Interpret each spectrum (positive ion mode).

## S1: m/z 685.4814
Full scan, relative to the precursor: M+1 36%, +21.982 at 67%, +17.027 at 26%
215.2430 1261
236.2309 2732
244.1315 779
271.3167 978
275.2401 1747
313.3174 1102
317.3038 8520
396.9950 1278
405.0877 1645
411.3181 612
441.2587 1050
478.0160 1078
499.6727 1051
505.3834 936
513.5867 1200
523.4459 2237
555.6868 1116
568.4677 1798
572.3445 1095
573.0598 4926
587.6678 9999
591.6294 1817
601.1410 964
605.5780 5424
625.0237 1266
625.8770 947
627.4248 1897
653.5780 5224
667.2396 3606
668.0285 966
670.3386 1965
Tentative composition C38H70O8P+. A better scan would help confirm this. Some main peaks are unassigned, so the spectrum may be mixed. tR 2507 s. Energy setting: 35.

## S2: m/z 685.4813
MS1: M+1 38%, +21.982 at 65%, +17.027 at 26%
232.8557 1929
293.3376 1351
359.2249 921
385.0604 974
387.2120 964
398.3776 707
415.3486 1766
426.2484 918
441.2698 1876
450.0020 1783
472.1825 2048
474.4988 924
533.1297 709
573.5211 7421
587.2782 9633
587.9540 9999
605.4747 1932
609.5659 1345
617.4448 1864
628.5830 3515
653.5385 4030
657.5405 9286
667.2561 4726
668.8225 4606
Tentative composition C38H70O8P+. A better scan would help confirm this. Some main peaks are unassigned, so the spectrum may be mixed. tR 2533 s. Energy setting: 35.

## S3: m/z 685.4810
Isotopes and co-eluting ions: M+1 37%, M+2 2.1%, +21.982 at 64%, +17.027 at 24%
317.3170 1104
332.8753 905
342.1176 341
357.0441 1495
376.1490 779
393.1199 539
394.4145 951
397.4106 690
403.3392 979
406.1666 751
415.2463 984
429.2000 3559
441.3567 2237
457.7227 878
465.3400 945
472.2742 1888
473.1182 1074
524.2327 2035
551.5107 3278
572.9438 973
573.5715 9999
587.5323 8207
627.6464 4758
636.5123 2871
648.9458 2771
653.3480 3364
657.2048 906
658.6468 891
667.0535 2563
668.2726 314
Tentative composition C38H70O8P+. A better scan would help confirm this. Some main peaks are unassigned, so the spectrum may be mixed. tR 2557 s. Energy setting: 35.

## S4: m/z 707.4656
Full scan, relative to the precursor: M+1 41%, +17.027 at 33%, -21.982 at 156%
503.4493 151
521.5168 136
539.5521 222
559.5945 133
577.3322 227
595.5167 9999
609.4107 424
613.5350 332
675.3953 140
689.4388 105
Tentative composition C38H69NaO8P+. This ion alone may not settle the call. Some main peaks are unassigned, so the spectrum may be mixed. tR 2558 s. Energy setting: 35.

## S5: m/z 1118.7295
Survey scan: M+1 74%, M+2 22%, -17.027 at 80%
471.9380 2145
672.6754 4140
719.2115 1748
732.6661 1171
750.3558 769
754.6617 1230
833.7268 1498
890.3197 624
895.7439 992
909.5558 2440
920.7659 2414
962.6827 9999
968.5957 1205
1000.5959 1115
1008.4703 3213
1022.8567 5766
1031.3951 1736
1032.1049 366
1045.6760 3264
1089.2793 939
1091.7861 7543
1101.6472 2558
Tentative composition C60H96N9O11+. This ion alone may not settle the call. tR 2613 s. Energy setting: 35.
Peaks: 1000.5959 C56H82N5O11+

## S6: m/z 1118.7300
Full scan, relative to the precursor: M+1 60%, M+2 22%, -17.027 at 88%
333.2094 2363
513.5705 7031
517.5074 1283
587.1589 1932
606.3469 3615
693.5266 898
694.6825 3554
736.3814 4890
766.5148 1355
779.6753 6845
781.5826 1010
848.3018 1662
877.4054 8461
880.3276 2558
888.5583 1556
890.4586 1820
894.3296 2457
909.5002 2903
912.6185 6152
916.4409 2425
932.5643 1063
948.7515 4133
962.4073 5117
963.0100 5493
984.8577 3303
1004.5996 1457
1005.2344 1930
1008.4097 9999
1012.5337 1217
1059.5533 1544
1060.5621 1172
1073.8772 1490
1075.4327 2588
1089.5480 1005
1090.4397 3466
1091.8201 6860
Tentative composition C60H96N9O11+. This ion alone may not settle the call. Some main peaks are unassigned, so the spectrum may be mixed. tR 2774 s. Energy setting: 35.

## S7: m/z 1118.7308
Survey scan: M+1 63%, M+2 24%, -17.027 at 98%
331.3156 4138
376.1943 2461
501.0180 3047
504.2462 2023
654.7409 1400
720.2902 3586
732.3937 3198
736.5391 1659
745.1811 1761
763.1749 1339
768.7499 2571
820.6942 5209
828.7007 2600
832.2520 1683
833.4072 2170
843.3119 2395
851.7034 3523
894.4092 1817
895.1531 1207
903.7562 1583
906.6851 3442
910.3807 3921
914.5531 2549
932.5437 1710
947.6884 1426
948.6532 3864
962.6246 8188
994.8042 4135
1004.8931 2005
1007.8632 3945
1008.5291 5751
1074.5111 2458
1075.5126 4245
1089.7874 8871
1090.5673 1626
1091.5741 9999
Tentative composition C60H96N9O11+. This ion alone may not settle the call. tR 2826 s. Energy setting: 35.

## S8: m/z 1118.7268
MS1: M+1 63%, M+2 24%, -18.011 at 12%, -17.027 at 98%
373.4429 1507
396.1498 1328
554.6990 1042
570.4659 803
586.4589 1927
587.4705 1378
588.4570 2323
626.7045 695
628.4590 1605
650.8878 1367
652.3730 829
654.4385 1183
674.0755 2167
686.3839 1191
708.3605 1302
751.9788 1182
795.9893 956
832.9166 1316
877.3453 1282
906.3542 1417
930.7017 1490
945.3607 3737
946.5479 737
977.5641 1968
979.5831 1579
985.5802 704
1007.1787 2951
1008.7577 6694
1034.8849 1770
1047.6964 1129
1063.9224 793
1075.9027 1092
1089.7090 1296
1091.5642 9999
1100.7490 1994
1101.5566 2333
Tentative composition C60H96N9O11+. This ion alone may not settle the call. Some main peaks are unassigned, so the spectrum may be mixed. tR 2858 s. Energy setting: 35.

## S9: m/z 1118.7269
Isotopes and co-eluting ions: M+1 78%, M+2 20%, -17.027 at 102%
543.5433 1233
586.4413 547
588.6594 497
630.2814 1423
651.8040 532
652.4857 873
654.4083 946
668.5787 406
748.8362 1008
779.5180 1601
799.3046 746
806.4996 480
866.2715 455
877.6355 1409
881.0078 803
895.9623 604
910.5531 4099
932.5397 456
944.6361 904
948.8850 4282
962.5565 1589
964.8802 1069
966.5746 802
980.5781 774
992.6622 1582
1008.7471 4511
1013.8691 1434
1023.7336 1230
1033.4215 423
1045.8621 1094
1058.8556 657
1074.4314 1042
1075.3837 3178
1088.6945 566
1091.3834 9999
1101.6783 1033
Tentative composition C60H96N9O11+. This ion alone may not settle the call. Some main peaks are unassigned, so the spectrum may be mixed. tR 2885 s. Energy setting: 35.

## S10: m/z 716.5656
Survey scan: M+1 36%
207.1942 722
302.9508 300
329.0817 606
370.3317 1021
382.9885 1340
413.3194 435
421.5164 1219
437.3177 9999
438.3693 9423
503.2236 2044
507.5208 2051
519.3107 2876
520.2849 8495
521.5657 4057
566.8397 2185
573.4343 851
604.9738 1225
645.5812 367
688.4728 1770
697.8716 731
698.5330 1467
Tentative composition C40H78NO9+. A better scan would help confirm this. Some main peaks are unassigned, so the spectrum may be mixed. tR 2918 s. Energy setting: 35.

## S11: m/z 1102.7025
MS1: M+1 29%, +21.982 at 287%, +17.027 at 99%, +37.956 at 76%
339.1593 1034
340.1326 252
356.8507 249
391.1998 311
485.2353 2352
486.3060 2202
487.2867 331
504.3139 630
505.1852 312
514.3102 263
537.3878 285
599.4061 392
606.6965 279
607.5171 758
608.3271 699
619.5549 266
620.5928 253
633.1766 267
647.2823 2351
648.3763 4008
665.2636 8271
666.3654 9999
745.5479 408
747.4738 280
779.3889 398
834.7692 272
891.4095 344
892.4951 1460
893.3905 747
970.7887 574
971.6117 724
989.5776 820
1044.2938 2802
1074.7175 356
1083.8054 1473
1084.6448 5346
[M+H]+ of C60H92N8O11; a weak lead is Aureobasidin A, CCC(C)C1NC(=O)C2CCCN2C(=O)C(Cc2ccccc2)N(C)C(=O)C(Cc2ccccc2)NC(=O)C(C(C)C)N(C)C(=O)C(C(C)CC)OC(=O)C(C(C)(C)O)N(C)C(=O)C(CC(C)C)NC(=O)C(C(C)C)N(C)C1=O or something close to it. Class: Peptidomimetics. The selected precursor is its M+1 isotope peak. tR 2920 s. Energy setting: 35.

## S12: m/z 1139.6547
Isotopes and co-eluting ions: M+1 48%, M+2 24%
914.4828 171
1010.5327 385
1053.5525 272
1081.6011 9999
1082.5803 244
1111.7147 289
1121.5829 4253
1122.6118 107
[M+K]+ of C60H92N8O11; a weak lead is Aureobasidin A, CCC(C)C1NC(=O)C2CCCN2C(=O)C(Cc2ccccc2)N(C)C(=O)C(Cc2ccccc2)NC(=O)C(C(C)C)N(C)C(=O)C(C(C)CC)OC(=O)C(C(C)(C)O)N(C)C(=O)C(CC(C)C)NC(=O)C(C(C)C)N(C)C1=O or something close to it. This ion alone may not settle the call. tR 2930 s. Energy setting: 35.

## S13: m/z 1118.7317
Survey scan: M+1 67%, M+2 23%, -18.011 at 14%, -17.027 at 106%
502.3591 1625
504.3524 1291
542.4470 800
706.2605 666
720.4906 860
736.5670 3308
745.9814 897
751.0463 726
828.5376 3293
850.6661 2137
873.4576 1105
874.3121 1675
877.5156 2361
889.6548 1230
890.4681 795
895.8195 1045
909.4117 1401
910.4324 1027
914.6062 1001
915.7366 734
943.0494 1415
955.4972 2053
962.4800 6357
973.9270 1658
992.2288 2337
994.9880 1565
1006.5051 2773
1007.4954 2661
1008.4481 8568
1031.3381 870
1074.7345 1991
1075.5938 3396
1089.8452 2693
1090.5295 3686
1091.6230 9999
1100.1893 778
Tentative composition C60H96N9O11+. This ion alone may not settle the call. Some main peaks are unassigned, so the spectrum may be mixed. tR 2942 s. Energy setting: 35.

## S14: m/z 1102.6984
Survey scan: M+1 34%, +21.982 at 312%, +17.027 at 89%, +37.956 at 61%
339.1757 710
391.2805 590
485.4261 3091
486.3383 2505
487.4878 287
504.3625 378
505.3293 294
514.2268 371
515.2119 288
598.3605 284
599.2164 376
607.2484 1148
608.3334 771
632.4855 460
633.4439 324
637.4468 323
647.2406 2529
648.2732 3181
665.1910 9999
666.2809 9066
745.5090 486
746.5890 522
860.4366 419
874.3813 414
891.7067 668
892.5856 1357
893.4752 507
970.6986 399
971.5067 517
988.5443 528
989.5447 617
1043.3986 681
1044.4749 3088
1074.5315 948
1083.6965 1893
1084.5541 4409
[M+H]+ of C60H92N8O11; a weak lead is Aureobasidin A, CCC(C)C1NC(=O)C2CCCN2C(=O)C(Cc2ccccc2)N(C)C(=O)C(Cc2ccccc2)NC(=O)C(C(C)C)N(C)C(=O)C(C(C)CC)OC(=O)C(C(C)(C)O)N(C)C(=O)C(CC(C)C)NC(=O)C(C(C)C)N(C)C1=O or something close to it. Class: Peptidomimetics. The selected precursor is its M+1 isotope peak. tR 2951 s. Energy setting: 35.

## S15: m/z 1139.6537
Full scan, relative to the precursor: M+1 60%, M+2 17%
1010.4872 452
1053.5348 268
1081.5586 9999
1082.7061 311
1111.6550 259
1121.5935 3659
Tentative composition C60H92KN8O11+. This ion alone may not settle the call. Some main peaks are unassigned, so the spectrum may be mixed. tR 2958 s. Energy setting: 35.

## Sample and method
Source given for the study: Brassica oleracea var. capitata
MS platform: LTQ-FT (Thermo Fisher Scientific)
Sample: tissue: leaf; cultivar: K7-705; organism: Brassica oleracea var. capitata
Project: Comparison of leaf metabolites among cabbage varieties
